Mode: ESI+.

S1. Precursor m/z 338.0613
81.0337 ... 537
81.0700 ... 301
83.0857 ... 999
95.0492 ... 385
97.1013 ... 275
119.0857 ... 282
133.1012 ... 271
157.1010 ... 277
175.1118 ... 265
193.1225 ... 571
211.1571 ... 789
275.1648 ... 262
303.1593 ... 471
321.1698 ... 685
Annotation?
Low-mass fragments fit 133.1012 C10H13+, 119.0857 C9H11+, 97.1013 C7H13+, 95.0492 C6H7O+, 83.0857 C6H11+, 81.0700 C6H9+, 81.0337 C5H5O+. No formula scored well. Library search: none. Retention time: 8.1 min.

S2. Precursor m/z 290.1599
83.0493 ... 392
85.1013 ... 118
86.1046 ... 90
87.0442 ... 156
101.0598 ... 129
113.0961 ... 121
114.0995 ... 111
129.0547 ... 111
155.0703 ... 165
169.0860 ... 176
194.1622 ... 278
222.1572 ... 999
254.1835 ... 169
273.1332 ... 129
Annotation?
Likely formula C13H20O6 ([M+NH4]+, ion C13H24NO6+). Retention time: 8.1 min.

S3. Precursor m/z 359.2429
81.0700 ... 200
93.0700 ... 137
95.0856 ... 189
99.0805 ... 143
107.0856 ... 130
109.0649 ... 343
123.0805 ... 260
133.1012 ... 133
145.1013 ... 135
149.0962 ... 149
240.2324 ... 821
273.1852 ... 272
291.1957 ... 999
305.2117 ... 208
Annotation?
Likely formula C19H34O6 ([M+H]+, ion C19H35O6+). Likely class: Fatty Acyls. This scan alone may not settle the call. Retention time: 8.2 min.
Peaks:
- 81.0700 C6H9+
- 93.0700 C7H9+
- 95.0856 C7H11+
- 99.0805 C6H11O+
- 107.0856 C8H11+
- 109.0649 C7H9O+
- 123.0805 C8H11O+
- 133.1012 C10H13+
- 145.1013 C11H13+
- 149.0962 C10H13O+
- 273.1852 C18H25O2+ (loss of CH10O4)
- 291.1957 C18H27O3+ (loss of CH8O3)
- 305.2117 C19H29O3+ (loss of 3 H2O)

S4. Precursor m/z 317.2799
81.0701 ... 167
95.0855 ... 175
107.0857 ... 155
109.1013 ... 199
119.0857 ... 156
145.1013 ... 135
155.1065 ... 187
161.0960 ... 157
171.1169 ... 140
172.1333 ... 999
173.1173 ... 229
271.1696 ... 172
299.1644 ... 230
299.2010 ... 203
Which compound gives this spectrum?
Ion formula probably C17H37N2O3+. This ion alone may not settle the call. Retention time: 8.2 min.
Peaks:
- 81.0701 C6H9+
- 95.0855 C7H11+
- 107.0857 C8H11+
- 109.1013 C8H13+
- 119.0857 C9H11+
- 145.1013 C11H13+
- 155.1065 C9H15O2+
- 161.0960 C11H13O+
- 171.1169 C13H15+
- 172.1333 C9H18NO2+
- 173.1173 C9H17O3+

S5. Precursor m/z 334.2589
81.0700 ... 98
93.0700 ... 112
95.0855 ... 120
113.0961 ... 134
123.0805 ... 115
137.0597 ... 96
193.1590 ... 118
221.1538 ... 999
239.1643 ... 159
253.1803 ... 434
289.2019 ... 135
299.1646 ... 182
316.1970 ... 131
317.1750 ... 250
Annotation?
Likely formula C17H32O5 ([M+NH4]+, ion C17H36NO5+). Retention time: 8.2 min.
Peaks:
- 81.0700 C6H9+
- 93.0700 C7H9+
- 95.0855 C7H11+
- 113.0961 C7H13O+
- 123.0805 C8H11O+
- 137.0597 C8H9O2+
- 221.1538 C14H21O2+
- 239.1643 C14H23O3+ (loss of C3H13NO2)
- 253.1803 C15H25O3+ (loss of C2H11NO2)
- 289.2019 C15H29O5+ (loss of C2H7N)

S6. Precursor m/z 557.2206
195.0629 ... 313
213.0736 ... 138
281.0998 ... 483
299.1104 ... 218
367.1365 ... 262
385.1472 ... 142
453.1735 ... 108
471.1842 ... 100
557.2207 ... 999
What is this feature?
Likely CC(O)CC(=O)OC(C)CC(=O)OC(C)CC(=O)OC(C)CC(=O)OC(C)CC(=O)OC(C)CC(=O)O (C24H38O13, [M+Na]+). Likely class: Carboxylic acids and derivatives. Retention time: 8.2 min.
Candidates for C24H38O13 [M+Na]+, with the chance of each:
- 0.79 CC(O)CC(=O)OC(C)CC(=O)OC(C)CC(=O)OC(C)CC(=O)OC(C)CC(=O)OC(C)CC(=O)O
- 0.21 something else
Peaks:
- 195.0629 C8H12NaO4+
- 213.0736 C8H14NaO5+
- 281.0998 C12H18NaO6+
- 299.1104 C12H20NaO7+
- 367.1365 C16H24NaO8+
- 385.1472 C16H26NaO9+
- 453.1735 C20H30NaO10+
- 471.1842 C20H32NaO11+ (loss of C4H6O2)
- 557.2207 precursor

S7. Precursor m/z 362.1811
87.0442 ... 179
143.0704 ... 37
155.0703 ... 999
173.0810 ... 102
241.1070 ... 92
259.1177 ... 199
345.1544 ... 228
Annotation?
[M+NH4]+ of C16H24O8; best candidate, uncertain: CC1CC(=O)OC(C)CC(=O)OC(C)CC(=O)OC(C)CC(=O)O1. Retention time: 8.3 min.
Candidates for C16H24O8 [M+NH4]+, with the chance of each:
- 0.60 CC1CC(=O)OC(C)CC(=O)OC(C)CC(=O)OC(C)CC(=O)O1
- 0.40 something else
Peaks:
- 87.0442 C4H7O2+
- 155.0703 C8H11O3+
- 173.0810 C8H13O4+
- 241.1070 C12H17O5+
- 259.1177 C12H19O6+
- 345.1544 C16H25O8+ (loss of NH3)

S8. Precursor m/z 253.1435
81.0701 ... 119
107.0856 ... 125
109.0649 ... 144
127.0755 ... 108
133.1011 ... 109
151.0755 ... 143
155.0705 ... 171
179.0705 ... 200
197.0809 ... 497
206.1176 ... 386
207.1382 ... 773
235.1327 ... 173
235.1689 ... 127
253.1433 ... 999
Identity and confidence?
Likely formula C14H20O4 ([M+H]+, ion C14H21O4+). Retention time: 8.3 min.
Peaks:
- 81.0701 C6H9+
- 107.0856 C8H11+
- 109.0649 C7H9O+
- 127.0755 C7H11O2+
- 133.1011 C10H13+
- 151.0755 C9H11O2+
- 155.0705 C8H11O3+ (loss of C6H10O)
- 179.0705 C10H11O3+ (loss of C4H10O)
- 197.0809 C10H13O4+ (loss of C4H8)
- 207.1382 C13H19O2+ (loss of CH2O2)
- 235.1327 C14H19O3+ (loss of H2O)
- 253.1433 precursor

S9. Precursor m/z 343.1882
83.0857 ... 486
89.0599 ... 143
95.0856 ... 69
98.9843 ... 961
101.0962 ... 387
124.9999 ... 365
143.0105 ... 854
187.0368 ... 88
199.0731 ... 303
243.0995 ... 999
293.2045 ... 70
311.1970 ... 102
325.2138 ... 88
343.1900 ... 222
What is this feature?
[M+H]+ of C14H31O7P; best candidate, uncertain: bis(2-butoxyethyl) 2-hydroxyethyl phosphate, CCCCOCCOP(=O)(OCCO)OCCOCCCC. Likely class: Organic phosphoric acids and derivatives. Retention time: 8.3 min.
Candidates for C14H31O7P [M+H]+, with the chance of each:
- 0.62 bis(2-butoxyethyl) 2-hydroxyethyl phosphate, CCCCOCCOP(=O)(OCCO)OCCOCCCC
- 0.05 CCCCOCCOCCOP(=O)(O)OCCOCCCC (in silico)
- 0.33 something else
Peaks:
- 83.0857 C6H11+
- 89.0599 C4H9O2+
- 95.0856 C7H11+
- 98.9843 H4O4P+
- 101.0962 C6H13O+
- 124.9999 C2H6O4P+
- 143.0105 C2H8O5P+
- 187.0368 C4H12O6P+
- 199.0731 C6H16O5P+
- 243.0995 C8H20O6P+
- 343.1900 precursor

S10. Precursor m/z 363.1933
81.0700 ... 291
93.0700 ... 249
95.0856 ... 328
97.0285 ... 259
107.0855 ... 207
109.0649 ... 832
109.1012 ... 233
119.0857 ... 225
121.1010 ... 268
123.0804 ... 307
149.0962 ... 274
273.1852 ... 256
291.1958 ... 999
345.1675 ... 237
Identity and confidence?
Low-mass fragments fit 149.0962 C10H13O+, 123.0804 C8H11O+, 121.1010 C9H13+, 119.0857 C9H11+, 109.1012 C8H13+, 109.0649 C7H9O+, 107.0855 C8H11+, 97.0285 C5H5O2+, 95.0856 C7H11+, 93.0700 C7H9+, 81.0700 C6H9+. Formula candidates: C22H28NaO3+ 0.13; C19H32KO4+ 0.08. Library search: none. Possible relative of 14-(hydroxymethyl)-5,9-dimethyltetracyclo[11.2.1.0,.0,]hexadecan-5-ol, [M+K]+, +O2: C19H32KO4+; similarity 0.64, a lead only. Retention time: 8.4 min.

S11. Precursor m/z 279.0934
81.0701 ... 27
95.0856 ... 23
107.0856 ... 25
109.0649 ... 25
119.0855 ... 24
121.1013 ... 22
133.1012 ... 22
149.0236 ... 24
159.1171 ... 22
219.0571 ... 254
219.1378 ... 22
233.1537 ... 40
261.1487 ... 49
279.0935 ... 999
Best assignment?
Composition C18H16OP+; not identified further. Retention time: 8.5 min.

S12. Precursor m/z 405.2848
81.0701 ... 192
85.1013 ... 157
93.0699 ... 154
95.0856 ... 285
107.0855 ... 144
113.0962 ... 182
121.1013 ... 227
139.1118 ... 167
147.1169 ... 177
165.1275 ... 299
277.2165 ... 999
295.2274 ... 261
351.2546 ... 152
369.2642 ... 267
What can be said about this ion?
Tentatively the lipid MG 18:1;O3 (C21H40O7, [M+H]+). Retention time: 8.5 min.
Peaks:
- 81.0701 C6H9+
- 85.1013 C6H13+
- 93.0699 C7H9+
- 95.0856 C7H11+
- 107.0855 C8H11+
- 113.0962 C7H13O+
- 121.1013 C9H13+
- 139.1118 C9H15O+
- 147.1169 C11H15+
- 165.1275 C11H17O+
- 277.2165 C18H29O2+
- 295.2274 C18H31O3+
- 369.2642 C21H37O5+ (loss of 2 H2O)

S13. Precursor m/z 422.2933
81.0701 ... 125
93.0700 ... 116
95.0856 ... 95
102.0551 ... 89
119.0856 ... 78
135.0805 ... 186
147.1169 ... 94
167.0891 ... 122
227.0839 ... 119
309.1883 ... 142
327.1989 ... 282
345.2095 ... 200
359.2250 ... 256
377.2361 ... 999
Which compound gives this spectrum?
Mass differences fit C2H7N to 377.2361. Formula candidates: C21H44NO5S+ 0.60. Assuming C21H44NO5S+: assigned ions: 377.2361 C19H37O5S+, 359.2250 C19H35O4S+, 345.2095 C18H33O4S+, 327.1989 C18H31O3S+, 309.1883 C18H29O2S+, 167.0891 C10H15S+, 147.1169 C11H15+, 135.0805 C9H11O+, 119.0856 C9H11+, 102.0551 C4H8NO2+, 95.0856 C7H11+, 93.0700 C7H9+, 81.0701 C6H9+. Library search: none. Retention time: 8.5 min.

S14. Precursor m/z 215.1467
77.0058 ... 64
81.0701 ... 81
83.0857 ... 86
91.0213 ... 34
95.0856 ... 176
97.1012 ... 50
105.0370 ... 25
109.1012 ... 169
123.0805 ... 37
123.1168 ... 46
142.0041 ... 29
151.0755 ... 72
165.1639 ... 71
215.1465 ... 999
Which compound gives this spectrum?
Likely formula C12H22OS ([M+H]+, ion C12H23OS+). Retention time: 8.6 min.
Peaks:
- 77.0058 C2H5OS+
- 81.0701 C6H9+
- 83.0857 C6H11+
- 91.0213 C3H7OS+
- 95.0856 C7H11+
- 97.1012 C7H13+
- 105.0370 C4H9OS+
- 109.1012 C8H13+
- 123.0805 C8H11O+ (loss of C4H12S)
- 123.1168 C9H15+ (loss of C3H8OS)
- 165.1639 C12H21+ (loss of H2OS)
- 215.1465 precursor

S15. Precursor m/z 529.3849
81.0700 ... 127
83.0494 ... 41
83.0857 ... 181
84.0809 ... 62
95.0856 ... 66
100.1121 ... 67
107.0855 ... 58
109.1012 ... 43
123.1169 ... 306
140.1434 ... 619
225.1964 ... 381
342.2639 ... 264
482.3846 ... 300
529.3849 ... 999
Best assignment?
Ion formula probably C28H53N2O7+. Retention time: 8.6 min.
Peaks:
- 81.0700 C6H9+
- 83.0494 C5H7O+
- 83.0857 C6H11+
- 84.0809 C5H10N+
- 95.0856 C7H11+
- 100.1121 C6H14N+
- 107.0855 C8H11+
- 109.1012 C8H13+
- 123.1169 C9H15+
- 140.1434 C9H18N+
- 225.1964 C13H25N2O+
- 342.2639 C19H36NO4+
- 529.3849 precursor

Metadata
Source given for the study: environmental samples
MS platform: Q Exactive
Study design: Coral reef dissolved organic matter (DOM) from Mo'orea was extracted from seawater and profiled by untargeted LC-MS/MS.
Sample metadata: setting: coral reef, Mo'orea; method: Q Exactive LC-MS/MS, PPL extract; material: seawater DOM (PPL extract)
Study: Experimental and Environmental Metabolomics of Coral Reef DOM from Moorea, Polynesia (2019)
